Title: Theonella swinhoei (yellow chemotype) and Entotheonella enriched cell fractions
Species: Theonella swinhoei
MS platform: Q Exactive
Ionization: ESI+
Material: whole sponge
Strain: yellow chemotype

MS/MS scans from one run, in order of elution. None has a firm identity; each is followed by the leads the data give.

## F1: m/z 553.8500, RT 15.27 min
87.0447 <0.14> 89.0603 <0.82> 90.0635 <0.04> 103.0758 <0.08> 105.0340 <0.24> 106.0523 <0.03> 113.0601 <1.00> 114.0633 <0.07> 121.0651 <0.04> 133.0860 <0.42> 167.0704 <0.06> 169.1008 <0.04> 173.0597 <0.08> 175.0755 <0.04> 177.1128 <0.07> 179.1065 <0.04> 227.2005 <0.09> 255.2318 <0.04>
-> Fragments with one fitting formula: 113.0601 C6H9O2+, 103.0758 C5H11O2+, 89.0603 C4H9O2+, 87.0447 C4H7O2+. Often a marker: 89.0603 (polyethylene glycol unit); isomers are possible.

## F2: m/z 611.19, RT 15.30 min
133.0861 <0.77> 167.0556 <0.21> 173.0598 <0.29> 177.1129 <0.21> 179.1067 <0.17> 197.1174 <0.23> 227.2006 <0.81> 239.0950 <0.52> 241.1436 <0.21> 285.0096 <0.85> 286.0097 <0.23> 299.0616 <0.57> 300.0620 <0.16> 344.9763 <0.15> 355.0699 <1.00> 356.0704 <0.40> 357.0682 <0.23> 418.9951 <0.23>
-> Reads as siloxane background ion.

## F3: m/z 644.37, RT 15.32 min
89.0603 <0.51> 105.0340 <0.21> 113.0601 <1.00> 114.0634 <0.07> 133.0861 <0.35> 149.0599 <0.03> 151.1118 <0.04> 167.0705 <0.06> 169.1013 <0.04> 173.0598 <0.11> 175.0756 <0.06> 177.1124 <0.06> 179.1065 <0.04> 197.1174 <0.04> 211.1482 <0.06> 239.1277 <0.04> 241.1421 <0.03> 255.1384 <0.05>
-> Fragments with one fitting formula: 113.0601 C6H9O2+, 89.0603 C4H9O2+. Often a marker: 89.0603 (polyethylene glycol unit); isomers are possible.

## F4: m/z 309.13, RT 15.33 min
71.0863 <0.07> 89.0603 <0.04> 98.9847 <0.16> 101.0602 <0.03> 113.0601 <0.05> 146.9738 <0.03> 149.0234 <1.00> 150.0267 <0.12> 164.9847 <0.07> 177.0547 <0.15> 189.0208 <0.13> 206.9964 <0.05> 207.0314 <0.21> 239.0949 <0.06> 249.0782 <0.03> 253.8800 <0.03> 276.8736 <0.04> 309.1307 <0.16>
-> Fragments with one fitting formula: 113.0601 C6H9O2+, 71.0863 C5H11+.

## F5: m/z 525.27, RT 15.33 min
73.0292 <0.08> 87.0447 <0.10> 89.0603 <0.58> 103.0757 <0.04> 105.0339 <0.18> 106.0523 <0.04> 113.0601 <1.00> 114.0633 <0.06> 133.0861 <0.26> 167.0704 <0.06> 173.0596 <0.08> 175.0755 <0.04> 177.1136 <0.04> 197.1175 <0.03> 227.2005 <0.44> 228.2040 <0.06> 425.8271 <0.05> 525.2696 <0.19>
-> Fragments with one fitting formula: 113.0601 C6H9O2+, 89.0603 C4H9O2+, 87.0447 C4H7O2+, 73.0292 C3H5O2+. Often a marker: 89.0603 (polyethylene glycol unit); isomers are possible.

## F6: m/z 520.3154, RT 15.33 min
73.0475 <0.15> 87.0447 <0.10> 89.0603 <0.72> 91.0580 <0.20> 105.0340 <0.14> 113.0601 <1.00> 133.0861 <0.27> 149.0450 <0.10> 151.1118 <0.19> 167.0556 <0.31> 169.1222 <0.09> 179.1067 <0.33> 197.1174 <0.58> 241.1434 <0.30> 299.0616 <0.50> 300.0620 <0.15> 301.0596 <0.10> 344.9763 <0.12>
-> Fragments with one fitting formula: 149.0450 C5H9O5+, 113.0601 C6H9O2+, 89.0603 C4H9O2+, 87.0447 C4H7O2+. Often a marker: 89.0603 (polyethylene glycol unit); isomers are possible.

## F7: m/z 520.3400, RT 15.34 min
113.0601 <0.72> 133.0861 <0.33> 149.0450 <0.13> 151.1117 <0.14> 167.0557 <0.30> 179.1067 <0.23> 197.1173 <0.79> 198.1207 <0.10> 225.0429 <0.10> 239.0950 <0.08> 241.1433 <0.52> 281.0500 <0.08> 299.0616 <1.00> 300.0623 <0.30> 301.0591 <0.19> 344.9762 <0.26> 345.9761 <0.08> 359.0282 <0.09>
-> Fragments with one fitting formula: 149.0450 C5H9O5+, 113.0601 C6H9O2+.

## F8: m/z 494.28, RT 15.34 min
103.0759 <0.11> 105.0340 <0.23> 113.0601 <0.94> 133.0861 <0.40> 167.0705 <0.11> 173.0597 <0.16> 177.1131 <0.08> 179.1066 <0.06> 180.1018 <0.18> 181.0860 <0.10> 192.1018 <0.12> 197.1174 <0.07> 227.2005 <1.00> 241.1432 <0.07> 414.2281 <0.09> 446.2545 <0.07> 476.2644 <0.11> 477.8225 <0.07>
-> Fragments with one fitting formula: 113.0601 C6H9O2+, 103.0759 C5H11O2+.

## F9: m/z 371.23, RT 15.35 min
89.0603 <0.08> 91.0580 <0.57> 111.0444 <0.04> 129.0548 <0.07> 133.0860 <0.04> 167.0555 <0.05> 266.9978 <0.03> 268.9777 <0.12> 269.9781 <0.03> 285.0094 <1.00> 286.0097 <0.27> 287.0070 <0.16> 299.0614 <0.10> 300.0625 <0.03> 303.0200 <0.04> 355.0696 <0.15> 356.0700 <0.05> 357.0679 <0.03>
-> Reads as siloxane background ion.

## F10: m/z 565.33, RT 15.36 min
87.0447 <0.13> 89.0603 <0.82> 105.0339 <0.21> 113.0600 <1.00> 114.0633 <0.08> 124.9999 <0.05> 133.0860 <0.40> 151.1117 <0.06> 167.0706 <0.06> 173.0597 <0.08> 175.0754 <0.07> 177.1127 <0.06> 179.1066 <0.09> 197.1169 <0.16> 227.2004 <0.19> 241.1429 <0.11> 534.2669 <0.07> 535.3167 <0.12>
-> Fragments with one fitting formula: 113.0600 C6H9O2+, 89.0603 C4H9O2+, 87.0447 C4H7O2+. Often a marker: 89.0603 (polyethylene glycol unit); isomers are possible.

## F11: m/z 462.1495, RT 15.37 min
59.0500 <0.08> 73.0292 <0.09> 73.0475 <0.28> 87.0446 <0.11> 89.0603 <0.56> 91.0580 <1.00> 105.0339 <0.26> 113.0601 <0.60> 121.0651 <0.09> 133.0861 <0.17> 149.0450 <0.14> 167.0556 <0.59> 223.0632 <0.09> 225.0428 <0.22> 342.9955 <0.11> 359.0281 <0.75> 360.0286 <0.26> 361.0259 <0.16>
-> Reads as siloxane background ion.

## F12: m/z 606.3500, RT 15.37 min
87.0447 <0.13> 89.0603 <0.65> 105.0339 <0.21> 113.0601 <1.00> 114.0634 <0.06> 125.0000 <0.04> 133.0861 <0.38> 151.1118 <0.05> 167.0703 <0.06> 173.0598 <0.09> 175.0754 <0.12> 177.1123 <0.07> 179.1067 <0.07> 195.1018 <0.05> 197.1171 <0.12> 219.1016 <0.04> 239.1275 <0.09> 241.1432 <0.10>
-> Fragments with one fitting formula: 113.0601 C6H9O2+, 89.0603 C4H9O2+, 87.0447 C4H7O2+. Often a marker: 89.0603 (polyethylene glycol unit); isomers are possible.

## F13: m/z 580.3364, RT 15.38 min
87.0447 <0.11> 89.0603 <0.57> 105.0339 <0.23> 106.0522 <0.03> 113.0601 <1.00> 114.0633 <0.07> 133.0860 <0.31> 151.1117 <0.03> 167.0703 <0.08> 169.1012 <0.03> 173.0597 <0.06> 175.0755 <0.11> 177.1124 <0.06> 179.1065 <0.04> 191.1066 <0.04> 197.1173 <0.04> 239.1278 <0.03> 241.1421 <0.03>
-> Fragments with one fitting formula: 113.0601 C6H9O2+, 89.0603 C4H9O2+, 87.0447 C4H7O2+. Often a marker: 89.0603 (polyethylene glycol unit); isomers are possible.

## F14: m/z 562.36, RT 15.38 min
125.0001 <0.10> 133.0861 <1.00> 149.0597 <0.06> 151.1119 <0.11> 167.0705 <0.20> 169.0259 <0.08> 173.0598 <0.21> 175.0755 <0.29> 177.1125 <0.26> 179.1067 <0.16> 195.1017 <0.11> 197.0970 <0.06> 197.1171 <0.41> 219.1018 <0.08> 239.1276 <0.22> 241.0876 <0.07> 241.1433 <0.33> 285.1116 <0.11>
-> Unassigned.

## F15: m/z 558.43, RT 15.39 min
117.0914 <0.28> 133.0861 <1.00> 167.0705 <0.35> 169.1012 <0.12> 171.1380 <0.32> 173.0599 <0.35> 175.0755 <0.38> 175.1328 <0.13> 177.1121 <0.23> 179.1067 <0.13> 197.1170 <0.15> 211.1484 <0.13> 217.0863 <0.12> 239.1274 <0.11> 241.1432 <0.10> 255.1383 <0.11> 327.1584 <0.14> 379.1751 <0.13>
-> Fragments with one fitting formula: 117.0914 C6H13O2+.

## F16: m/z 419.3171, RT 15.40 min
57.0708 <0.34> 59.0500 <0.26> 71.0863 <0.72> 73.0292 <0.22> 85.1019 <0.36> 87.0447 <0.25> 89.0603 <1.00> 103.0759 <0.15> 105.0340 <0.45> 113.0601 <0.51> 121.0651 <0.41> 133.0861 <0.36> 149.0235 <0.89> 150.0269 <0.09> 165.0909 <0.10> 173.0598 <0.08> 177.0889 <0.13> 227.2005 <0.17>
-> Fragments with one fitting formula: 121.0651 C8H9O+, 113.0601 C6H9O2+, 103.0759 C5H11O2+, 89.0603 C4H9O2+, 87.0447 C4H7O2+, 85.1019 C6H13+, 73.0292 C3H5O2+, 71.0863 C5H11+, 59.0500 C3H7O+. Often a marker: 89.0603 (polyethylene glycol unit); isomers are possible.

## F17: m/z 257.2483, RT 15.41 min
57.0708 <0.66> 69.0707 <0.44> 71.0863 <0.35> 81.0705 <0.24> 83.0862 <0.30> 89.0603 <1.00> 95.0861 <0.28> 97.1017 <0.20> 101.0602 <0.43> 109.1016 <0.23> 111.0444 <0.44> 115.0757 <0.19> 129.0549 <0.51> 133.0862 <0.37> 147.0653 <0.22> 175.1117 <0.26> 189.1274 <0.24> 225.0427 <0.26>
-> Fragments with one fitting formula: 115.0757 C6H11O2+, 101.0602 C5H9O2+, 97.1017 C7H13+, 89.0603 C4H9O2+, 83.0862 C6H11+, 71.0863 C5H11+, 69.0707 C5H9+. Often a marker: 89.0603 (polyethylene glycol unit); isomers are possible.

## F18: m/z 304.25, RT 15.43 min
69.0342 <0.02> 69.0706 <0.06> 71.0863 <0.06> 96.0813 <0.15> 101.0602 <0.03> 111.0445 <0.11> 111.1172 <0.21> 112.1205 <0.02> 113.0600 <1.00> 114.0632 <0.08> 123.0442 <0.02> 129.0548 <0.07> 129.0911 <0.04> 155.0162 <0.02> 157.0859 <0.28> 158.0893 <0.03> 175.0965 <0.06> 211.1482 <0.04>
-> Fragments with one fitting formula: 111.1172 C8H15+, 96.0813 C6H10N+, 71.0863 C5H11+, 69.0706 C5H9+.

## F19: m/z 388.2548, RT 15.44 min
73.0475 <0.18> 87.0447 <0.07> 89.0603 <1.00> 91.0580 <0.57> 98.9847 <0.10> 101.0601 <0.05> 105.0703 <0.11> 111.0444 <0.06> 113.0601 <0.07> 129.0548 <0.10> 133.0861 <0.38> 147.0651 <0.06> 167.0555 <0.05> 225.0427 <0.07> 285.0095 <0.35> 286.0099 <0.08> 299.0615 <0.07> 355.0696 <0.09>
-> Fragments with one fitting formula: 129.0548 C6H9O3+, 113.0601 C6H9O2+, 111.0444 C6H7O2+, 105.0703 C8H9+, 101.0601 C5H9O2+, 89.0603 C4H9O2+, 87.0447 C4H7O2+. Often a marker: 89.0603 (polyethylene glycol unit); isomers are possible.

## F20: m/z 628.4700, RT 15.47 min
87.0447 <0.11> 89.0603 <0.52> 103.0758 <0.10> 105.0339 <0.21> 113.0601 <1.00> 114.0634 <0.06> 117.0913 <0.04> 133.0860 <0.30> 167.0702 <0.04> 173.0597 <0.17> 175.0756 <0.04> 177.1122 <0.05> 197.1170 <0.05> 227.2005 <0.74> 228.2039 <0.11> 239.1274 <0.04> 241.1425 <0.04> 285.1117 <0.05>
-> Fragments with one fitting formula: 113.0601 C6H9O2+, 103.0758 C5H11O2+, 89.0603 C4H9O2+, 87.0447 C4H7O2+. Often a marker: 89.0603 (polyethylene glycol unit); isomers are possible.

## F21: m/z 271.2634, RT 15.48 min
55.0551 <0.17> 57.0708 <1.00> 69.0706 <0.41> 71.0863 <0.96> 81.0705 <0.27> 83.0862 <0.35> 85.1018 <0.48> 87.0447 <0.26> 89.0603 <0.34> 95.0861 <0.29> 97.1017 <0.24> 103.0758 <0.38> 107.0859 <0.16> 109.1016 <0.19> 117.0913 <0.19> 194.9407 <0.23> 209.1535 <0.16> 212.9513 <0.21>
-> Fragments with one fitting formula: 117.0913 C6H13O2+, 103.0758 C5H11O2+, 97.1017 C7H13+, 89.0603 C4H9O2+, 87.0447 C4H7O2+, 85.1018 C6H13+, 83.0862 C6H11+, 71.0863 C5H11+, 69.0706 C5H9+. Often a marker: 89.0603 (polyethylene glycol unit); isomers are possible.

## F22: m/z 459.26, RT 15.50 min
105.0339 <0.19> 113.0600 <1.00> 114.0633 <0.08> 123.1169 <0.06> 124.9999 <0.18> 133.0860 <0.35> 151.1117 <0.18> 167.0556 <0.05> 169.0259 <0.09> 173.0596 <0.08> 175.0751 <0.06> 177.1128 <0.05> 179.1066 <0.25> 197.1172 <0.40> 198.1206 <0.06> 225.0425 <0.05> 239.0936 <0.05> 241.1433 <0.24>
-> Fragments with one fitting formula: 123.1169 C9H15+, 113.0600 C6H9O2+.

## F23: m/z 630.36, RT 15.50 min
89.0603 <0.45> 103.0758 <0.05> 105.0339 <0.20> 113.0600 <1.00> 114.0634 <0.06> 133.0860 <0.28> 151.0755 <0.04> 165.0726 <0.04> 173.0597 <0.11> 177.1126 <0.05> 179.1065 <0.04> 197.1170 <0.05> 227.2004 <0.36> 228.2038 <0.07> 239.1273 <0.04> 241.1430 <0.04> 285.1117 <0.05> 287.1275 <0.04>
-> Fragments with one fitting formula: 113.0600 C6H9O2+, 103.0758 C5H11O2+, 89.0603 C4H9O2+. Often a marker: 89.0603 (polyethylene glycol unit); isomers are possible.

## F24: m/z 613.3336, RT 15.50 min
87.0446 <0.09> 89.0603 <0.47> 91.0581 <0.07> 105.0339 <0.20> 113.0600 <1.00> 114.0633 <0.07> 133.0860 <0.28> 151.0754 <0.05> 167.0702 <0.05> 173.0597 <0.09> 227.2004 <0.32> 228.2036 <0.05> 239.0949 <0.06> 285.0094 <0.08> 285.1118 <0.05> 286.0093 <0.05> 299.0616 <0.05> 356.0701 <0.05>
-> Fragments with one fitting formula: 113.0600 C6H9O2+, 89.0603 C4H9O2+, 87.0446 C4H7O2+. Often a marker: 89.0603 (polyethylene glycol unit); isomers are possible.

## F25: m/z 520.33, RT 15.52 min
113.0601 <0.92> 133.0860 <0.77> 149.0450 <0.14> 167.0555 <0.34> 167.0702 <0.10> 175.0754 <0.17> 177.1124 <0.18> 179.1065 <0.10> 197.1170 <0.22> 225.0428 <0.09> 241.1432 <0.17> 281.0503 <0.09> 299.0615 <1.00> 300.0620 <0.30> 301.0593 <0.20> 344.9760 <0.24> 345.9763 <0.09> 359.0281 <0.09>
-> Fragments with one fitting formula: 149.0450 C5H9O5+, 113.0601 C6H9O2+.
